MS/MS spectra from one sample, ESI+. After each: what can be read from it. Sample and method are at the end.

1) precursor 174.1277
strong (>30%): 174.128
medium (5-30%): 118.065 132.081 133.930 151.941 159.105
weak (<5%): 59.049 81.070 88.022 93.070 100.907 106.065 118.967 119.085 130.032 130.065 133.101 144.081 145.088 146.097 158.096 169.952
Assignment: Likely 2,2,4-Trimethyl-1,2-dihydroquinoline, CC1=CC(C)(C)Nc2ccccc21 (C12H15N, [M+H]+). (p = 0.79). Retention 7.7 min.
Structure candidates for C12H15N [M+H]+, most likely first: 2,2,4-Trimethyl-1,2-dihydroquinoline, CC1=CC(C)(C)Nc2ccccc21: 0.79; something else: 0.21
Peak assignments: 81.070 C6H9+; 93.070 C7H9+; 118.065 C8H8N+; 119.085 C9H11+; 130.065 C9H8N+; 132.081 C9H10N+; 133.101 C10H13+; 144.081 C10H10N+; 145.088 C10H11N+•; 146.097 C10H12N+; 158.096 C11H12N+; 159.105 C11H13N+•; 174.128 C12H16N+ (precursor)

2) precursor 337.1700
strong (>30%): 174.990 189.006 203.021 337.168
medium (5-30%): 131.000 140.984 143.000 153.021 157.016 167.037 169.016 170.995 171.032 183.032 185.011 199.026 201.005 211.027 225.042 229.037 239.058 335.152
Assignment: Probably not a sample metabolite as such: nickel adduct ion, NiC15H35O2S+. (p = 0.66). Retention 7.7 min.

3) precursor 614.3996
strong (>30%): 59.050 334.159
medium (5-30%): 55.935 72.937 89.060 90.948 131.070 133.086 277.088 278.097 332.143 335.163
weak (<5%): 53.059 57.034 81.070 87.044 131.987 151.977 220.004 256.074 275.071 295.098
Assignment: Low-mass fragments fit 133.086 C6H13O3+, 89.060 C4H9O2+, 59.050 C3H7O+. Retention 7.7 min.

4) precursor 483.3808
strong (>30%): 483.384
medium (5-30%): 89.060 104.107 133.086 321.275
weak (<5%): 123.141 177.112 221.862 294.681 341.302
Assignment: Best ion formula, uncertain: C30H52NaO3+. A better scan would help confirm this. Retention 7.7 min.

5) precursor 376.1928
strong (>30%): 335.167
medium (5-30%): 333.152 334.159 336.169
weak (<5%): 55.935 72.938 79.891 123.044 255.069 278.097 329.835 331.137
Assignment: Formula candidates: C21H30NO3S+ (score 0.33, explains 65%). Retention 7.7 min.

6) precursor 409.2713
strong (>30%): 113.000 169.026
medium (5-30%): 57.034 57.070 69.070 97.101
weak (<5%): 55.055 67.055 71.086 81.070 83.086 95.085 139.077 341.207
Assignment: Likely formula C20H41O6P ([M+H]+, ion C20H42O6P+). (p = 0.90). Retention 7.8 min.
Structure candidates for C20H41O6P [M+H]+, most likely first: CCCCCCCCCCCCCCCC1OCC(COP(=O)(O)OC)O1 (in silico): 0.19; something else: 0.81
Peak assignments: 57.034 C3H5O+; 57.070 C4H9+; 69.070 C5H9+; 83.086 C6H11+; 97.101 C7H13+; 113.000 CH6O4P+; 169.026 C4H10O5P+

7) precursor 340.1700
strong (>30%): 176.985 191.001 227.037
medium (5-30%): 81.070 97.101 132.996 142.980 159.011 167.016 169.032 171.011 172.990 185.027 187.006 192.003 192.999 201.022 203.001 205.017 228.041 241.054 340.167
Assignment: Low-mass fragments fit 97.101 C7H13+, 81.070 C6H9+. Retention 7.8 min.

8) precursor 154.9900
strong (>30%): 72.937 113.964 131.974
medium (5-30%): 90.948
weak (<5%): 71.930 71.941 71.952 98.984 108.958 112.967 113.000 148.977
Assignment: Reads as inorganic or metal-containing ion. (p = 0.80). Retention 7.8 min.

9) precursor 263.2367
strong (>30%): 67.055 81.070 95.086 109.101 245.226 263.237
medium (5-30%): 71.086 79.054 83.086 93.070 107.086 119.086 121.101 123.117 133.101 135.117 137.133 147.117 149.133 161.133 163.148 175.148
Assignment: Ion formula C18H31O+; adduct and structure open. Class: Fatty Acyls. (p = 1.00). Retention 7.8 min.
Peak assignments: 67.055 C5H7+; 71.086 C5H11+; 79.054 C6H7+; 81.070 C6H9+; 83.086 C6H11+; 93.070 C7H9+; 95.086 C7H11+; 107.086 C8H11+; 109.101 C8H13+; 119.086 C9H11+; 121.101 C9H13+; 123.117 C9H15+; 133.101 C10H13+; 135.117 C10H15+; 137.133 C10H17+; 147.117 C11H15+; 149.133 C11H17+; 161.133 C12H17+; 163.148 C12H19+; 175.148 C13H19+; 245.226 C18H29+; 263.237 C18H31O+ (precursor)

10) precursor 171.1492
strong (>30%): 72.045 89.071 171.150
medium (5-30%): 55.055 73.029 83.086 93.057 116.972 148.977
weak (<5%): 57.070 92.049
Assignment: Likely formula C9H18N2O ([M+H]+, ion C9H19N2O+). (p = 0.89). Retention 7.8 min.
Structure candidates for C9H18N2O [M+H]+, most likely first: 3-Cyclohexyl-1,1-dimethylurea, CN(C)C(=O)NC1CCCCC1: 0.28; something else: 0.72
Peak assignments: 55.055 C4H7+; 72.045 C3H6NO+; 83.086 C6H11+; 89.071 C3H9N2O+; 171.150 C9H19N2O+ (precursor)

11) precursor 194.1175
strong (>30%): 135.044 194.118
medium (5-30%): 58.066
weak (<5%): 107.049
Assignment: Tentatively (4-carboxyphenyl)methyl-trimethylazanium, C[N+](C)(C)Cc1ccc(C(=O)O)cc1 (C11H16NO2, [M]+). (p = 0.58). Retention 7.9 min.
Structure candidates for C11H16NO2 [M]+, most likely first: (4-carboxyphenyl)methyl-trimethylazanium, C[N+](C)(C)Cc1ccc(C(=O)O)cc1: 0.58; (3-carboxyphenyl)methyl-trimethylazanium, C[N+](C)(C)Cc1cccc(C(=O)O)c1: 0.06; something else: 0.36
Peak assignments: 58.066 C3H8N+; 107.049 C7H7O+; 135.044 C8H7O2+; 194.118 C11H16NO2+ (precursor)

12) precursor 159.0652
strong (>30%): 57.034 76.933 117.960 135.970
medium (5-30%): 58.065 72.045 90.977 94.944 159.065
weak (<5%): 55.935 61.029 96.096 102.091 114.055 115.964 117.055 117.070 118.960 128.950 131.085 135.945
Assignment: Best ion formula, uncertain: C7H11O4+. A better scan would help confirm this. Retention 7.9 min.

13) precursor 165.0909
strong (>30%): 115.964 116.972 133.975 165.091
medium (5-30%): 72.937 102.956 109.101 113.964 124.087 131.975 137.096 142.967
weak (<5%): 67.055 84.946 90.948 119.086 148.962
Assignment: Best ion formula, uncertain: C10H13O2+. Some main peaks are unassigned, so the spectrum may be mixed. Retention 7.9 min.

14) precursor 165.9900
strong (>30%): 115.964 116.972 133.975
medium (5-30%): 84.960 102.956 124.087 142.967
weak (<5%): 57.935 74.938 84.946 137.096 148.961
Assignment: Reads as inorganic or metal-containing ion. (p = 0.80). Retention 8.0 min.

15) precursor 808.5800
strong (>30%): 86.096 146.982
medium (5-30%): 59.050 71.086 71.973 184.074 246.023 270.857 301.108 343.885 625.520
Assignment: Likely formula C44H84NO8P ([M+Na]+, ion C44H84NNaO8P+). Class: Glycerophospholipids. (p = 0.82). Retention 8.2 min.
Peak assignments: 59.050 C3H7O+; 71.086 C5H11+; 86.096 C5H12N+; 146.982 C2H5NaO4P+; 301.108 C17H17O5+; 625.520 C41H69O4+

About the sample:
Organism: Mus musculus
MS platform: Q Exactive
Study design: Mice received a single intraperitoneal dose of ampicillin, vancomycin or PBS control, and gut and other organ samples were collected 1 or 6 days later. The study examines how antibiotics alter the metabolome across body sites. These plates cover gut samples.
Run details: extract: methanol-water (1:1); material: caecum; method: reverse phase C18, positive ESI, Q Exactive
Project: ABX 3D Mouse Plates 1-16
